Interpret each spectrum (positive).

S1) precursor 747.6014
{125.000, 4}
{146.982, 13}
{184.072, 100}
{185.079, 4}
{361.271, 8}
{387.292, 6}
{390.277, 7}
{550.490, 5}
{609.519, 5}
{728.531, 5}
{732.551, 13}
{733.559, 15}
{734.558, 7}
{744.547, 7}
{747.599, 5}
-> Ion C41H84N2O7P+, likely [M+H]+ of C41H83N2O7P; structure open. Estimated probability 0.74. Observed at 16.3 min.
Assigned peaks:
- 747.599 = C41H84N2O7P+ precursor
- 550.490 = C31H69NO4P+

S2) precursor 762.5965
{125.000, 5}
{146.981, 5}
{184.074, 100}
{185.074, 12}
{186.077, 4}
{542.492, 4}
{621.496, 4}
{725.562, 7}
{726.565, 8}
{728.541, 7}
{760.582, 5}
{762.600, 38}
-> Ion C42H85NO8P+, likely [M+H]+ of C42H84NO8P; structure open. Class: Glycerophospholipids. Estimated probability 0.76. Observed at 15.9 min.

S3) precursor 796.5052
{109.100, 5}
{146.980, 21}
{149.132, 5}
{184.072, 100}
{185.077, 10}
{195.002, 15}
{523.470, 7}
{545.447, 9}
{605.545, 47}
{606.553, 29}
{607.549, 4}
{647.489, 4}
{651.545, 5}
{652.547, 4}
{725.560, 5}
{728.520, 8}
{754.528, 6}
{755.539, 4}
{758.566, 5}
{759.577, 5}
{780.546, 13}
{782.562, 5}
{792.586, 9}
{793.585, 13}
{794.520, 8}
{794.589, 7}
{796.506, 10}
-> Tentative composition C41H76NNaO10P+. Another ion of the same compound would help confirm this. Estimated probability 0.55. Observed at 16.3 min.
Assigned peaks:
- 796.506 = C41H76NNaO10P+ precursor
- 606.553 = C40H73NNaO+
- 195.002 = C3H9NaO6P+

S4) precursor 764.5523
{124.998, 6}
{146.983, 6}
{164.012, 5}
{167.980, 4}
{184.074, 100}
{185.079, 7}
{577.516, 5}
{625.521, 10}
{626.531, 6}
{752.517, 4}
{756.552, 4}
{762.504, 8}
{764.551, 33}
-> Tentatively the lipid PC O-36:6 (C44H78NO7P, [M+H]+). This scan alone may not settle the call. Estimated probability 0.67. Observed at 14.2 min.

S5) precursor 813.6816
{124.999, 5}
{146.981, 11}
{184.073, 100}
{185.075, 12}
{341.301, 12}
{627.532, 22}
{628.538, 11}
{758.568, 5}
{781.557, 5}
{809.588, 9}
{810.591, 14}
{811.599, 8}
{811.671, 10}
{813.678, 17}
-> Ion C47H94N2O6P+, likely [M+H]+ of C47H93N2O6P; structure open. Class: Sphingolipids. Estimated probability 0.89. Observed at 16.9 min.

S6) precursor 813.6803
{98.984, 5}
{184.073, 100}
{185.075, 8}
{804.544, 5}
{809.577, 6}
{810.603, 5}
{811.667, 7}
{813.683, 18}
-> Probably SM 42:2;O2, C47H93N2O6P, as [M+H]+. This scan alone may not settle the call. Estimated probability 0.77. Observed at 15.4 min.
Assigned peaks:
- 813.683 = C47H94N2O6P+ precursor
- 98.984 = H4O4P+

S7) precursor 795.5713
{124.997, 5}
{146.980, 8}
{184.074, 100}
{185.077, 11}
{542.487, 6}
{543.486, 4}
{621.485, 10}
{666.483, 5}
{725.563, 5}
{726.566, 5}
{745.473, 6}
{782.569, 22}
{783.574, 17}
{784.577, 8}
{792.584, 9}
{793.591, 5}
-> Tentatively the lipid SM 38:2;O2 (C43H85N2O6P, [M+K]+). Estimated probability 0.55. Observed at 15.4 min.

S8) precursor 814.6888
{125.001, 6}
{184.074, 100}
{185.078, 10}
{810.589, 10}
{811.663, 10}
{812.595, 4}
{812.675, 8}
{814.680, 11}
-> Probably SM 42:2;O2, C47H93N2O6P, as [M+H]+. The selected precursor is its M+1 isotope peak. Estimated probability 0.73. Observed at 15.7 min.

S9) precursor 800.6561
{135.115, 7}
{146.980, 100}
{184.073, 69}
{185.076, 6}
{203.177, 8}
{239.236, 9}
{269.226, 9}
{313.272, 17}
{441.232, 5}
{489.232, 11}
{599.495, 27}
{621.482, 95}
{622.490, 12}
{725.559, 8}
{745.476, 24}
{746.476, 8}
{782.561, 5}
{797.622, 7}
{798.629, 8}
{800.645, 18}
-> The ion is C46H91NO7P+. Class: Glycerophospholipids. Estimated probability 0.93. Observed at 15.7 min.
Assigned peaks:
- 800.645 = C46H91NO7P+ precursor
- 621.482 = C34H70O7P+
- 313.272 = C19H37O3+
- 269.226 = C20H29+
- 239.236 = C16H31O+
- 203.177 = C15H23+
- 135.115 = C10H15+

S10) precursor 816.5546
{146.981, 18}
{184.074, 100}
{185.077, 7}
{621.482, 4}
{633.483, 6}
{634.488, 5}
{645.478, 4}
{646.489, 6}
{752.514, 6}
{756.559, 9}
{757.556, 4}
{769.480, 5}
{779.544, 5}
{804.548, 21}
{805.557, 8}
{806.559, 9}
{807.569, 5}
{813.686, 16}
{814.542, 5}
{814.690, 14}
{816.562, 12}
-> Tentative composition C47H79NO8P+. Estimated probability 0.73. Observed at 14.2 min.

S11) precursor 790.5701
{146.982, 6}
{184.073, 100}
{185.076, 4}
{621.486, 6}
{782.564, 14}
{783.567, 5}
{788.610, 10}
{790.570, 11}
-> Probably PC O-38:7, C46H80NO7P, as [M+H]+. Estimated probability 0.86. Observed at 15.7 min.

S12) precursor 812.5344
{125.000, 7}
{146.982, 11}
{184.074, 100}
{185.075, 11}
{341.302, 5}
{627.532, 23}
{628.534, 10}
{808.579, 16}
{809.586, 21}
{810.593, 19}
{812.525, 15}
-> Tentative composition C42H80NNaO10P+. Class: Glycerophospholipids. Another ion of the same compound would help confirm this. Estimated probability 0.86. Observed at 17.0 min.
Assigned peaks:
- 341.302 = C21H41O3+

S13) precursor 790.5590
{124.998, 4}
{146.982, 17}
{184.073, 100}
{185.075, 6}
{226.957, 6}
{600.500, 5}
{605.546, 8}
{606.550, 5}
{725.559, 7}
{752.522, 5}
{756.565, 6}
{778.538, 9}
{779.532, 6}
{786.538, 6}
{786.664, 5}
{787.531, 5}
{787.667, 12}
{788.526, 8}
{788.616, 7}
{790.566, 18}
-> Ion C42H81NO10P+, likely [M+H]+ of C42H80NO10P; structure open. Class: Glycerophospholipids. Estimated probability 0.78. Observed at 14.2 min.
Assigned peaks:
- 790.566 = C42H81NO10P+ precursor
- 226.957 = C4H4O9P+

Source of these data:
Source: Homo sapiens
Mass spectrometer: maXis
Sample: extract: ethyl acetate:methanol:water 2:2:1; material: lung tissue; clinical group: cystic fibrosis
Dataset: Cystic Fibrosis Human lung tissue
Keywords: cystic fibrosis, human tissue, lung
Repository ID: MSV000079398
